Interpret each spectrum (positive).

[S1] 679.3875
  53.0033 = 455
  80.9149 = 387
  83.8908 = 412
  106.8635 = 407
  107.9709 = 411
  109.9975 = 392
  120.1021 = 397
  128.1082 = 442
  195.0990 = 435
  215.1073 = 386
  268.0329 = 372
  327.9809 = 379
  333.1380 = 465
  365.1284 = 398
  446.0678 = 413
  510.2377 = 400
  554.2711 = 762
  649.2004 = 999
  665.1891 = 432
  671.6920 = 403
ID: Ion formula probably C31H60NaO14+. This ion alone may not settle the call. Retention time: 468 s.

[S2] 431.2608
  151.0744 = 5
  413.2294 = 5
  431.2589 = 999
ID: Ion formula probably C20H40NaO8+. This ion alone may not settle the call. Retention time: 484 s.

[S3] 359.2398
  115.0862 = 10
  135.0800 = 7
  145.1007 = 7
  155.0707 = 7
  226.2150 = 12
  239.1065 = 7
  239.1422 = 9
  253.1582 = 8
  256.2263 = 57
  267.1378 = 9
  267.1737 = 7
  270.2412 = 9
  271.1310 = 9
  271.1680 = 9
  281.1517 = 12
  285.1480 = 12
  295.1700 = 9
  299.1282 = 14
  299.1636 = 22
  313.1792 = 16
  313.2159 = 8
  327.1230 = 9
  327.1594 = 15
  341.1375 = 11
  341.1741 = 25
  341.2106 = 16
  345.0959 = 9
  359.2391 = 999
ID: Small ions: 145.1007 C11H13+, 135.0800 C9H11O+, 115.0862 C5H11N2O+. No formula scored well. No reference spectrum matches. Retention time: 443 s.

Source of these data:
Source given for the study: environmental samples
MS platform: LTQ Orbitrap Elite
Sample: extract: PPL solid-phase extraction; method: LC-MS/MS positive mode, LTQ Orbitrap Elite; latitude and longitude as deposited: 32.58 N, 117.14 W; site: Imperial Beach; material: seawater or river water; setting: pier ocean water
Dataset: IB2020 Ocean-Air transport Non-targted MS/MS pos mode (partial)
